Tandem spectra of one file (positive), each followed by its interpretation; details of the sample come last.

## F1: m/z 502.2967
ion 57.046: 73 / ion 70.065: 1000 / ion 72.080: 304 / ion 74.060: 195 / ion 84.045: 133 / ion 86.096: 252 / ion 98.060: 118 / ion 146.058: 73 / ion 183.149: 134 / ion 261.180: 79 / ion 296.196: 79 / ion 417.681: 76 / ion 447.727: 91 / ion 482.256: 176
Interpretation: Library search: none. No formula scored well. Fragments with one fitting formula: 98.060 C5H8NO+, 84.045 C4H6NO+, 74.060 C3H8NO+, 72.080 C4H10N+, 70.065 C4H8N+. Often a marker: 70.065 (proline immonium); isomers are possible. Retention time: 10.8 min.

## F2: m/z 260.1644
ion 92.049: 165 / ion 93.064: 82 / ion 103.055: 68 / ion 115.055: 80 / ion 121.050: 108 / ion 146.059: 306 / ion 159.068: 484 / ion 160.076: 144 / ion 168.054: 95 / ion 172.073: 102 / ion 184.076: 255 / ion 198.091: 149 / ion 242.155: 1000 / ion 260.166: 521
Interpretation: Ion formula probably C16H22NO2+. This scan alone may not settle the call. Confidence 0.90. Retention time: 10.8 min.
Peak formulas, by exact mass: 260.166: precursor | 242.155: C16H20NO+ (loss of H2O) | 198.091: C13H12NO+ (loss of C3H10O) | 160.076: C10H10NO+ | 159.068: C10H9NO+• | 115.055: C9H7+ | 103.055: C8H7+ | 92.049: C6H6N+

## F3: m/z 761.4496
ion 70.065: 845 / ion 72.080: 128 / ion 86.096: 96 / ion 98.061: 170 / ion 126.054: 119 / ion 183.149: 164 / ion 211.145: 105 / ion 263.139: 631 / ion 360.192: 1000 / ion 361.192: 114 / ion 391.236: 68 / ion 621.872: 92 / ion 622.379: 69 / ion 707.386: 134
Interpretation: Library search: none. No formula scored well. Fragments with one fitting formula: 86.096 C5H12N+, 70.065 C4H8N+. Often a marker: 70.065 (proline immonium); isomers are possible. Retention time: 10.8 min.

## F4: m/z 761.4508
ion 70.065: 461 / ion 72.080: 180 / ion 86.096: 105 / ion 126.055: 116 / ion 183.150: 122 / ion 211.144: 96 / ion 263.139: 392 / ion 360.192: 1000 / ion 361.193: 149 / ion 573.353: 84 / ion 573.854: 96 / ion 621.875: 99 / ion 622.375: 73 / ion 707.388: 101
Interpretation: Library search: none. No formula scored well. Fragments with one fitting formula: 126.055 C6H8NO2+, 86.096 C5H12N+, 72.080 C4H10N+, 70.065 C4H8N+. Often a marker: 70.065 (proline immonium); isomers are possible. Retention time: 10.8 min.

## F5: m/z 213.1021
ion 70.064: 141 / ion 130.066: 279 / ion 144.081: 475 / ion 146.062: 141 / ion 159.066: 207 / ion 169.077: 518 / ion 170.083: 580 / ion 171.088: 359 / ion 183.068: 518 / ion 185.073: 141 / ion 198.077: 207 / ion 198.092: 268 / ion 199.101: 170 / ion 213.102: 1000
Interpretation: Ion formula C13H13N2O+; adduct and structure open. Retention time: 10.8 min.

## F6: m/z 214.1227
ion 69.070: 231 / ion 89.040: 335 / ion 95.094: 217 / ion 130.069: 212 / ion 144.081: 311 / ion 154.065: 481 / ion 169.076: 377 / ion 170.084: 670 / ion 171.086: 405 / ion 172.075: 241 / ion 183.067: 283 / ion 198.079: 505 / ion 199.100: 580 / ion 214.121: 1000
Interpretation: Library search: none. No formula scored well. Mass differences fit C3H6 to 172.075. Fragments with one fitting formula: 144.081 C10H10N+, 69.070 C5H9+. Retention time: 10.8 min.

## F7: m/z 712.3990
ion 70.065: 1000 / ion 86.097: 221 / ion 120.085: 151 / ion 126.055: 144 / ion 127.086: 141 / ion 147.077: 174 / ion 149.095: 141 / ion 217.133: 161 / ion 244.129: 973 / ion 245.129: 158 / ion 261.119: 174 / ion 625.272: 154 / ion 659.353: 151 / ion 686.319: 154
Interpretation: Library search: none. No formula scored well. Fragments with one fitting formula: 147.077 C5H11N2O3+, 126.055 C6H8NO2+, 86.097 C5H12N+. Often a marker: 86.097 (leucine or isoleucine immonium); isomers are possible. Retention time: 10.8 min.

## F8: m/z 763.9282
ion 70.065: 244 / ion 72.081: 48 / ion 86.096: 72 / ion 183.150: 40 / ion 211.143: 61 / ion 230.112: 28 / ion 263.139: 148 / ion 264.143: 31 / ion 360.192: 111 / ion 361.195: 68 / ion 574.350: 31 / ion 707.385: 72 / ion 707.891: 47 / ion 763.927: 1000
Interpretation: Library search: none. No formula scored well. Fragments with one fitting formula: 86.096 C5H12N+, 72.081 C4H10N+, 70.065 C4H8N+. Often a marker: 86.096 (leucine or isoleucine immonium), 70.065 (proline immonium); isomers are possible. Retention time: 10.8 min.

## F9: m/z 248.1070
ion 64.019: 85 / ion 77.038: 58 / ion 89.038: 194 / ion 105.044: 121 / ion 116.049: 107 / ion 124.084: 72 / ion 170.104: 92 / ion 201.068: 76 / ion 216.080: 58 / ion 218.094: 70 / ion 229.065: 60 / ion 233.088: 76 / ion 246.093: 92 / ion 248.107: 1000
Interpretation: Ion formula probably C17H14NO+. Retention time: 10.8 min.

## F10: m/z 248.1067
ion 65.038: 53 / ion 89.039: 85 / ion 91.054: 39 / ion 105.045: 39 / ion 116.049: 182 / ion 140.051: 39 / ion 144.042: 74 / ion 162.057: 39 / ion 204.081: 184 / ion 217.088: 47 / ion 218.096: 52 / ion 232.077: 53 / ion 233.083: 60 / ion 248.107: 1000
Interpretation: Ion formula probably C17H14NO+. This scan alone may not settle the call. Confidence 0.79. Retention time: 10.9 min.
Peak formulas, by exact mass: 248.107: precursor | 233.083: C16H11NO+• | 218.096: C16H12N+ (loss of CH2O) | 217.088: C16H11N+• | 204.081: C15H10N+ (loss of C2H4O) | 116.049: C8H6N+ | 91.054: C7H7+ | 89.039: C7H5+ | 65.038: C5H5+

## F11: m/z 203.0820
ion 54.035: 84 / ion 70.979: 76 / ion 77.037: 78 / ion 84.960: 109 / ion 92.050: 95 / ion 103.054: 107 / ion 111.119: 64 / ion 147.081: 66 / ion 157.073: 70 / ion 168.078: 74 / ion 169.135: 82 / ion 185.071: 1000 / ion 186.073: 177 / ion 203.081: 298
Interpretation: Ion formula probably C11H11N2O2+. Confidence 0.87. Retention time: 10.9 min.
Peak formulas, by exact mass: 203.081: precursor | 185.071: C11H9N2O+ (loss of H2O) | 147.081: C10H11O+ (loss of CN2O) | 103.054: C8H7+ | 92.050: C6H6N+ | 54.035: C3H4N+
Structure candidates for C11H10N2O2 [M+H]+, most likely first: Vasicinone, O=c1c2ccccc2nc2n1CCC2O: 10% | other: 90%

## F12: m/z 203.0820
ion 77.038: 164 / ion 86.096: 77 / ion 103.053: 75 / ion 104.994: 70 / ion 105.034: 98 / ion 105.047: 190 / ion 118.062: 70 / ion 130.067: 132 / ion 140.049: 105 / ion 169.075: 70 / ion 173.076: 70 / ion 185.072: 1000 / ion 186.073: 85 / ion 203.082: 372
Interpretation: Likely Vasicinone, O=c1c2ccccc2nc2n1CCC2O (C11H10N2O2, [M+H]+). Likely class: Diazanaphthalenes. Confidence 0.80. Retention time: 10.9 min.
Peak formulas, by exact mass: 203.082: precursor | 185.072: C11H9N2O+ (loss of H2O) | 140.049: C10H6N+ (loss of CH5NO2) | 105.034: C7H5O+ (loss of C4H6N2O) | 103.053: C8H7+ | 77.038: C6H5+ phenyl
Structure candidates for C11H10N2O2 [M+H]+, most likely first: Vasicinone, O=c1c2ccccc2nc2n1CCC2O: 80% | other: 20%

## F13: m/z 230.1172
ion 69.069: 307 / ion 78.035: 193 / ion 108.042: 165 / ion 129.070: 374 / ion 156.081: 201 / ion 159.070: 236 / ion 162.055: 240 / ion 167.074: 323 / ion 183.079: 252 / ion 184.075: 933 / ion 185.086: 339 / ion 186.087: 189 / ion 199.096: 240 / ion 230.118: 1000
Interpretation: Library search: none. No formula scored well. Mass differences fit C2H6O to 184.075, C5H8 to 162.055. Fragments with one fitting formula: 156.081 C11H10N+, 129.070 C10H9+. Retention time: 10.9 min.

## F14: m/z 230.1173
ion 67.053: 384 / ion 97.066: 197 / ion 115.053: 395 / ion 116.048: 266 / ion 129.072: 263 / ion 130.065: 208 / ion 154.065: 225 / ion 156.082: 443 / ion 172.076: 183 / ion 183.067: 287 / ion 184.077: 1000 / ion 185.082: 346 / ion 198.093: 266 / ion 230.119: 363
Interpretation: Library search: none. No formula scored well. Mass differences fit C2H6O to 184.077. Fragments with one fitting formula: 130.065 C9H8N+. Often a marker: 130.065 (indole methylene); isomers are possible. Retention time: 10.9 min.

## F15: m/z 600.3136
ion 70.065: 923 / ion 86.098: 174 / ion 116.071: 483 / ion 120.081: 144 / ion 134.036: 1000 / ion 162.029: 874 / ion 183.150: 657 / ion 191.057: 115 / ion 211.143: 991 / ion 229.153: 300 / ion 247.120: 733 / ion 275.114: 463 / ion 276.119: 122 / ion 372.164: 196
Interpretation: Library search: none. No formula scored well. Fragments with one fitting formula: 162.029 C7H4N3O2+, 120.081 C8H10N+, 116.071 C5H10NO2+, 70.065 C4H8N+. Often a marker: 70.065 (proline immonium); isomers are possible. Retention time: 10.9 min.

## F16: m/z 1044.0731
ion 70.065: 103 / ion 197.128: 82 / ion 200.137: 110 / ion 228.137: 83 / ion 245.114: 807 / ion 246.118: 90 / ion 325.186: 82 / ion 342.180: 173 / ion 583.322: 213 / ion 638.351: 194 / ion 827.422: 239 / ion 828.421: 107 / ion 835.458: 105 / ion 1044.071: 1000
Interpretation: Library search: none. No formula scored well. Fragments with one fitting formula: 70.065 C4H8N+. Retention time: 10.9 min.

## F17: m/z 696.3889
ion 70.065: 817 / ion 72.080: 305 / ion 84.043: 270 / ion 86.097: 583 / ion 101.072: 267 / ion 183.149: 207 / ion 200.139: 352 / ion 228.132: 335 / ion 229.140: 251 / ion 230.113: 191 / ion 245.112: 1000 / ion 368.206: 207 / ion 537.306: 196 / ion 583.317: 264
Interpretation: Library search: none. No formula scored well. Fragments with one fitting formula: 86.097 C5H12N+, 70.065 C4H8N+. Often a marker: 86.097 (leucine or isoleucine immonium), 70.065 (proline immonium); isomers are possible. Retention time: 10.9 min.

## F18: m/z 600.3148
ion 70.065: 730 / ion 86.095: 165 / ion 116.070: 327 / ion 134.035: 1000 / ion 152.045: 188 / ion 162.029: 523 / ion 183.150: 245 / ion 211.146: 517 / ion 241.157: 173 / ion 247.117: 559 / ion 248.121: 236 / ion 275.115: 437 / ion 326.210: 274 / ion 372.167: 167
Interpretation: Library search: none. No formula scored well. Fragments with one fitting formula: 116.070 C5H10NO2+, 70.065 C4H8N+. Often a marker: 70.065 (proline immonium); isomers are possible. Retention time: 10.9 min.

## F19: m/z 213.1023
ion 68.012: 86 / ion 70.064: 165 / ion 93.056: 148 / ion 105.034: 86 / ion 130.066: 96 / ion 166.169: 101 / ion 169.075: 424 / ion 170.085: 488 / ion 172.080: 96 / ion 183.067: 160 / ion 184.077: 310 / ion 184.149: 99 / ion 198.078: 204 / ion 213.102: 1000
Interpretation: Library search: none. No formula scored well. Retention time: 10.9 min.

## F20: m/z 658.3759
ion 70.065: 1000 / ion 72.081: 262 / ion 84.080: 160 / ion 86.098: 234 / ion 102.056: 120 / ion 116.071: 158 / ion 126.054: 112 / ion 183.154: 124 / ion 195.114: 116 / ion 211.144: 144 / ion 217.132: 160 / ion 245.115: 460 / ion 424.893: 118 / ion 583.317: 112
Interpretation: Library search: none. No formula scored well. Fragments with one fitting formula: 116.071 C5H10NO2+, 102.056 C4H8NO2+, 72.081 C4H10N+. Retention time: 10.9 min.

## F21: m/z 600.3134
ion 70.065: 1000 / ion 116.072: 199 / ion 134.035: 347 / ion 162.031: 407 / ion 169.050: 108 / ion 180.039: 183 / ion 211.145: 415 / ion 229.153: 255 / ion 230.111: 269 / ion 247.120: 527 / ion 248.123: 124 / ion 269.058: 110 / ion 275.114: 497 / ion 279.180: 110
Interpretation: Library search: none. No formula scored well. Fragments with one fitting formula: 134.035 C6H4N3O+, 70.065 C4H8N+. Often a marker: 70.065 (proline immonium); isomers are possible. Retention time: 10.9 min.

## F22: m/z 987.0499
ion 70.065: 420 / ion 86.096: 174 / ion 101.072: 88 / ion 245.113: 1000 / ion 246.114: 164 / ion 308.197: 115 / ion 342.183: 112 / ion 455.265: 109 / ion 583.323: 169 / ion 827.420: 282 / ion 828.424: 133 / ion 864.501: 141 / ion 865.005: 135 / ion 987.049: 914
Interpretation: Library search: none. No formula scored well. Fragments with one fitting formula: 86.096 C5H12N+, 70.065 C4H8N+. Often a marker: 86.096 (leucine or isoleucine immonium), 70.065 (proline immonium); isomers are possible. Retention time: 10.9 min.

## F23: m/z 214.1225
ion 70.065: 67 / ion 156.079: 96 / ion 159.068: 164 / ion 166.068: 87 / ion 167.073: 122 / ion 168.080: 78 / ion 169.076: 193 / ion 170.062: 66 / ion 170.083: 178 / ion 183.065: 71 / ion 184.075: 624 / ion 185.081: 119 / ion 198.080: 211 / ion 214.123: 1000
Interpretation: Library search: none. No formula scored well. Fragments with one fitting formula: 70.065 C4H8N+. Retention time: 10.9 min.

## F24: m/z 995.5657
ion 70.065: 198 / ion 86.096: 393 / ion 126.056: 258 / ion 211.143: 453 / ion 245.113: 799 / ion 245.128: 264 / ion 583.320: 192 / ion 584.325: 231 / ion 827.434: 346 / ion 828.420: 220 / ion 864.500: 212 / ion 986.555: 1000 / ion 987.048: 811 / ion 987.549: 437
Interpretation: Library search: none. No formula scored well. Fragments with one fitting formula: 70.065 C4H8N+. Often a marker: 70.065 (proline immonium); isomers are possible. Retention time: 10.9 min.

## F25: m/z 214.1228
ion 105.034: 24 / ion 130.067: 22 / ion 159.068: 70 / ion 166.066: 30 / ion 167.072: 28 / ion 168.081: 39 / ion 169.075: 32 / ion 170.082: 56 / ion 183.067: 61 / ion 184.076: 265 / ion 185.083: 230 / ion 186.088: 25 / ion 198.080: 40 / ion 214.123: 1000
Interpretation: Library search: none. Tentative formulas, best first: C14H16NO+ (score 0.93, explains 50%). If C14H16NO+: fragments: 184.076 C12H10NO+, 168.081 C12H10N+, 166.066 C12H8N+, 105.034 C7H5O+. Mass differences fit C2H6O to 168.081. Retention time: 10.9 min.

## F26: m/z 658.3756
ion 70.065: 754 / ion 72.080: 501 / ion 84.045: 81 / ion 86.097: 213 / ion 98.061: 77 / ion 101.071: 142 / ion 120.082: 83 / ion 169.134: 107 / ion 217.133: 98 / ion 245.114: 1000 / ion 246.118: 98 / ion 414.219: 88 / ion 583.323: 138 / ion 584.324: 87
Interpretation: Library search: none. No formula scored well. Fragments with one fitting formula: 169.134 C9H17N2O+, 120.082 C8H10N+, 101.071 C4H9N2O+, 98.061 C5H8NO+, 86.097 C5H12N+, 84.045 C4H6NO+, 72.080 C4H10N+. Often a marker: 86.097 (leucine or isoleucine immonium); isomers are possible. Retention time: 10.9 min.

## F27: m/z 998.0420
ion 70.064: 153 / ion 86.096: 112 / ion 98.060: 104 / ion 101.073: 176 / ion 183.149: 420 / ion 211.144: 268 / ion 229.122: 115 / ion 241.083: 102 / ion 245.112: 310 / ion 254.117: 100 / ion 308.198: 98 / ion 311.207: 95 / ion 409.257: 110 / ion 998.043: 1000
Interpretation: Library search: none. No formula scored well. Retention time: 11.0 min.

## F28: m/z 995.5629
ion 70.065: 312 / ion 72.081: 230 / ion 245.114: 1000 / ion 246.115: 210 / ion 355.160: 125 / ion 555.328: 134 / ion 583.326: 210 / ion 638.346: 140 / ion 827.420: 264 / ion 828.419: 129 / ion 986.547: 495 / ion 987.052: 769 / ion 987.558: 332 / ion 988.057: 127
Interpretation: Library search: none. No formula scored well. Fragments with one fitting formula: 72.081 C4H10N+, 70.065 C4H8N+. Often a marker: 70.065 (proline immonium); isomers are possible. Retention time: 11.0 min.

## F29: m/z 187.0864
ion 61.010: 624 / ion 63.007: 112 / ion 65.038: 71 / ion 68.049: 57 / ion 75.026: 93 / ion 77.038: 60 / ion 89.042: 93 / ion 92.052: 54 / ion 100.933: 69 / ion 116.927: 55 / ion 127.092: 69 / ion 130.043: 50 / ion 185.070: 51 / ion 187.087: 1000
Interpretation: Ion formula probably C11H11N2O+. This scan alone may not settle the call. Retention time: 11.0 min.

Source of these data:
Source: Pseudomonas aeruginosa
Mass spectrometer: timsTOF Pro
Extract: methanol
Material: bacterial cell pellet
Strain: isolate MHH17704
Method: reversed-phase C18 LC-MS, ESI positive, timsTOF Pro
Time: grown to OD600 about 2
Medium: LB medium
Dataset: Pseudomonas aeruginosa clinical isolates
